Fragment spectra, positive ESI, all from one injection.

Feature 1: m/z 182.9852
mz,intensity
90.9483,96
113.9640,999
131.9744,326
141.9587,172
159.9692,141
Reads as inorganic or metal-containing ion. Confidence 0.80. RT 31 s.

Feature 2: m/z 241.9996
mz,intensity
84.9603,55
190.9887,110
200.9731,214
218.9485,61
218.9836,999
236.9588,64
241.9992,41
Reads as inorganic or metal-containing ion. Confidence 0.80. RT 33 s.

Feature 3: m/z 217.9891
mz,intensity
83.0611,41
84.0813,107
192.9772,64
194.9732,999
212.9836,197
Reads as inorganic or metal-containing ion. A better scan would help confirm this. Confidence 0.78. RT 34 s.

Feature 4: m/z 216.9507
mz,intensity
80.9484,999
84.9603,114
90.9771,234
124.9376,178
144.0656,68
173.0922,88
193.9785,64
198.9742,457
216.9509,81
Reads as inorganic or metal-containing ion. Confidence 0.80. RT 34 s.

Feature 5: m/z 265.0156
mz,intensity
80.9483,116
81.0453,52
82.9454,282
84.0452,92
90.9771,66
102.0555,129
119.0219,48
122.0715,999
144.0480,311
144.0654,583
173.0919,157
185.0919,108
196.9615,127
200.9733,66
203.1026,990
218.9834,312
Reads as inorganic or metal-containing ion. A better scan would help confirm this. Confidence 0.78. RT 34 s.

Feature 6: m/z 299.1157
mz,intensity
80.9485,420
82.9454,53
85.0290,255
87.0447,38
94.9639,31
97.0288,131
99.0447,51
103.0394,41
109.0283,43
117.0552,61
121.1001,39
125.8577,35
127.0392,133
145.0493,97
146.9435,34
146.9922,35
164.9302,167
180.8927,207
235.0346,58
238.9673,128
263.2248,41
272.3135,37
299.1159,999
By mass alone: 127.0392 C6H7O3+, 117.0552 C5H9O3+, 109.0283 C6H5O2+, 103.0394 C4H7O3+, 99.0447 C5H7O2+, 97.0288 C5H5O2+, 87.0447 C4H7O2+, 85.0290 C4H5O2+. No confident formula. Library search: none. RT 35 s.

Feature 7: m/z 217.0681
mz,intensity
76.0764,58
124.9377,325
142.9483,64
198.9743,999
Reads as inorganic or metal-containing ion. A better scan would help confirm this. Confidence 0.77. RT 36 s.

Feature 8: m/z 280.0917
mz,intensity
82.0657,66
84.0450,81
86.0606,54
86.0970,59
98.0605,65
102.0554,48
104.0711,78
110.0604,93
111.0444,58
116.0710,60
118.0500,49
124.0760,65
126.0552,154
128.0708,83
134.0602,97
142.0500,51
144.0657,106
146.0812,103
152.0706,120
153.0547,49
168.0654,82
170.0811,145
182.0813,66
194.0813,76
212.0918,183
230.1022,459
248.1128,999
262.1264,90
Composition C8H20NNaO6P+; not identified further. A better scan would help confirm this. RT 37 s.

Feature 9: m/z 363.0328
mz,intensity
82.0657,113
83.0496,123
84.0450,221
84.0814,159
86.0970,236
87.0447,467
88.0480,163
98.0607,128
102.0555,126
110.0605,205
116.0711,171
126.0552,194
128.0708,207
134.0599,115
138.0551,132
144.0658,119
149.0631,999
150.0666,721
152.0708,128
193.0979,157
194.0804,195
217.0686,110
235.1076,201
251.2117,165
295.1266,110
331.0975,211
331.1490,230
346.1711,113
By mass alone: 152.0708 C8H10NO2+, 144.0658 C6H10NO3+, 138.0551 C7H8NO2+, 128.0708 C6H10NO2+, 126.0552 C6H8NO2+, 116.0711 C5H10NO2+, 110.0605 C6H8NO+, 102.0555 C4H8NO2+, 98.0607 C5H8NO+, 87.0447 C4H7O2+, 86.0970 C5H12N+, 84.0814 C5H10N+, 84.0450 C4H6NO+, 83.0496 C5H7O+, 82.0657 C5H8N+. Often a marker: 86.0970 (leucine or isoleucine immonium), 84.0814 (lysine or pipecolate immonium), 84.0450 (glutamate or glutamine fragment); isomers are possible. No confident formula. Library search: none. RT 37 s.

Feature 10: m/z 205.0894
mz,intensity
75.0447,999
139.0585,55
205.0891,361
Formula candidates: C9H17O3S+ (79% of fragment height). Assuming C9H17O3S+: main product ions: 139.0585 C8H11S+, 75.0447 C3H7O2+. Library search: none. RT 37 s.

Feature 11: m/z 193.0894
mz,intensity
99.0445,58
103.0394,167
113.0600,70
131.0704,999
Likely formula C8H17O3S ([M]+, ion C8H17O3S+). Confidence 0.74. RT 38 s.
Peak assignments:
- 99.0445 C5H7O2+ loss of C3H10OS
- 103.0394 C4H7O3+ loss of C4H10S
- 113.0600 C6H9O2+ loss of C2H8OS
- 131.0704 C6H11O3+ loss of C2H6S
Chance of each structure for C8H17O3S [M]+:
- COC(=O)CC(O)CC[S+](C)C (in silico), p=0.14
- other, p=0.86

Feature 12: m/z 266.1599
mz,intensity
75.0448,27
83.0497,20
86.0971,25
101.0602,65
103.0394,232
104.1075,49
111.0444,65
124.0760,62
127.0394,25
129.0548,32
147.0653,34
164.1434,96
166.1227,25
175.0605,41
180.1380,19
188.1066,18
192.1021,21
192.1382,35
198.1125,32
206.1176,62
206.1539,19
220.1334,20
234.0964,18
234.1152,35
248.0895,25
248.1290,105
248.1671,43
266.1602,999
Tentative composition C11H24NO6+. A better scan would help confirm this. Confidence 0.81. RT 38 s.
Peak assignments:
- 75.0448 C3H7O2+
- 83.0497 C5H7O+
- 86.0971 C5H12N+
- 101.0602 C5H9O2+
- 103.0394 C4H7O3+
- 104.1075 C5H14NO+
- 111.0444 C6H7O2+
- 124.0760 C7H10NO+
- 127.0394 C6H7O3+
- 129.0548 C6H9O3+
- 147.0653 C6H11O4+
- 166.1227 C10H16NO+
- 198.1125 C10H16NO3+ loss of CH8O3
- 266.1602 C11H24NO6+ (precursor)

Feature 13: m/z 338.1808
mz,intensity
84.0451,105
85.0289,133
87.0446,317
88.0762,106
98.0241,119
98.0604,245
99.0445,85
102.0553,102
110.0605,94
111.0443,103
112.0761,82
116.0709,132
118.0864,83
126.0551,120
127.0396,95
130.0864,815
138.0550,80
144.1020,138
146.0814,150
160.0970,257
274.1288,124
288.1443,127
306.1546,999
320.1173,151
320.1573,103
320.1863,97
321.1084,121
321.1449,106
Likely formula C14H27NO8 ([M+H]+, ion C14H28NO8+). Confidence 0.87. RT 39 s.
Peak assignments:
- 84.0451 C4H6NO+
- 85.0289 C4H5O2+
- 87.0446 C4H7O2+
- 88.0762 C4H10NO+
- 98.0241 C4H4NO2+
- 98.0604 C5H8NO+
- 99.0445 C5H7O2+
- 102.0553 C4H8NO2+
- 110.0605 C6H8NO+
- 111.0443 C6H7O2+
- 112.0761 C6H10NO+
- 116.0709 C5H10NO2+
- 118.0864 C5H12NO2+
- 126.0551 C6H8NO2+
- 127.0396 C6H7O3+
- 130.0864 C6H12NO2+
- 138.0550 C7H8NO2+
- 144.1020 C7H14NO2+
- 146.0814 C6H12NO3+
- 160.0970 C7H14NO3+
- 274.1288 C12H20NO6+ loss of C2H8O2
- 288.1443 C13H22NO6+ loss of CH6O2

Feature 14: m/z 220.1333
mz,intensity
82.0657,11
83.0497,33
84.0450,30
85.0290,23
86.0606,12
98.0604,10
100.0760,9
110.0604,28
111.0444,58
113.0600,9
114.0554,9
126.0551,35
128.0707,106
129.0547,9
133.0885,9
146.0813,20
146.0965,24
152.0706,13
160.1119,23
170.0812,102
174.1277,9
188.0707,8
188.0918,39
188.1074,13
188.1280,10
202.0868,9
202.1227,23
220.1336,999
Likely formula C13H17NO2 ([M+H]+, ion C13H18NO2+). Confidence 0.77. RT 40 s.
Peak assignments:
- 82.0657 C5H8N+
- 83.0497 C5H7O+
- 84.0450 C4H6NO+
- 85.0290 C4H5O2+
- 86.0606 C4H8NO+
- 98.0604 C5H8NO+
- 100.0760 C5H10NO+
- 110.0604 C6H8NO+
- 111.0444 C6H7O2+
- 113.0600 C6H9O2+
- 114.0554 C5H8NO2+
- 126.0551 C6H8NO2+ loss of C7H10
- 128.0707 C6H10NO2+ loss of C7H8
- 146.0965 C10H12N+ loss of C3H6O2
- 152.0706 C8H10NO2+ loss of C5H8
- 160.1119 C11H14N+ loss of C2H4O2
- 174.1277 C12H16N+ loss of CH2O2
- 188.1074 C12H14NO+ loss of CH4O
- 202.1227 C13H16NO+ loss of H2O
- 220.1336 C13H18NO2+ (precursor)

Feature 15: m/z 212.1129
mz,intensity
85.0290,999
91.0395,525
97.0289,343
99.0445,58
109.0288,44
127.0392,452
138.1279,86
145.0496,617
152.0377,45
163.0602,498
[M+NH4]+ of C7H14O6; a weak lead is Methyl beta-galactoside, COC1OC(CO)C(O)C(O)C1O or something close to it. Likely class: Organooxygen compounds. Confidence 0.51. RT 43 s.
Peak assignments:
- 85.0290 C4H5O2+
- 91.0395 C3H7O3+
- 97.0289 C5H5O2+
- 99.0445 C5H7O2+
- 109.0288 C6H5O2+
- 127.0392 C6H7O3+ loss of CH11NO3
- 145.0496 C6H9O4+ loss of CH9NO2
- 163.0602 C6H11O5+ loss of CH7NO
Chance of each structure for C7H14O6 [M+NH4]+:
- Methyl beta-galactoside, COC1OC(CO)C(O)C(O)C1O, p=0.51
- 1-(5-hydroxy-4-methoxy-1,3-dioxan-2-yl)ethane-1,2-diol, COC1OC(C(O)CO)OCC1O, p=0.11
- other, p=0.38

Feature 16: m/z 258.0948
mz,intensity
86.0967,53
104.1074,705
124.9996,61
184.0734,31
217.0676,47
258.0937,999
Formula candidates: C9H17NNaO6+ (59% of fragment height); C15H16NOS+ (50% of fragment height). If right, neutral C9H17NO6, [M+Na]+. Assuming C9H17NNaO6+: peaks explained: 104.1074 C5H14NO+, 86.0967 C5H12N+. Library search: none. RT 48 s.

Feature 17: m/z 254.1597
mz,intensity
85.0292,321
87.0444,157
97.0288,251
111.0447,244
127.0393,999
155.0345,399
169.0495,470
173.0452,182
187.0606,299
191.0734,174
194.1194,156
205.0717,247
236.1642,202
Tentative composition C10H24NO6+. This spectrum alone may not be enough to confirm it. RT 48 s.

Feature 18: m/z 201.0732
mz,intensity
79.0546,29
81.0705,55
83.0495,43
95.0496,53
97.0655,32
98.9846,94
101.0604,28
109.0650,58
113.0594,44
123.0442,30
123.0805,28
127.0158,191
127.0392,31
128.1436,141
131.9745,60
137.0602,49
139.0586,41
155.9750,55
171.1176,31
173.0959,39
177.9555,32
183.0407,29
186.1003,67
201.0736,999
Tentative composition C7H14NaO5+. A better scan would help confirm this. RT 50 s.

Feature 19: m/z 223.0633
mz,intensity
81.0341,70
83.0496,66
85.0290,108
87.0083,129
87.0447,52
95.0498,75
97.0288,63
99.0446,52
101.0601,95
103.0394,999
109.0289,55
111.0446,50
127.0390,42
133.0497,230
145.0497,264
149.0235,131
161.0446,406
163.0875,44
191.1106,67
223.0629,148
By mass alone: 145.0497 C6H9O4+, 133.0497 C5H9O4+, 103.0394 C4H7O3+, 101.0601 C5H9O2+, 99.0446 C5H7O2+, 95.0498 C6H7O+, 87.0447 C4H7O2+, 87.0083 C3H3O3+, 85.0290 C4H5O2+, 83.0496 C5H7O+, 81.0341 C5H5O+. No confident formula. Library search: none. RT 50 s.

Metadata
Source given for the study: environmental samples
Instrument: Q Exactive
Setting: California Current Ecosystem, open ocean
Material: seawater dissolved organic matter
Extract: solid-phase extraction, PPL cartridge
Dataset: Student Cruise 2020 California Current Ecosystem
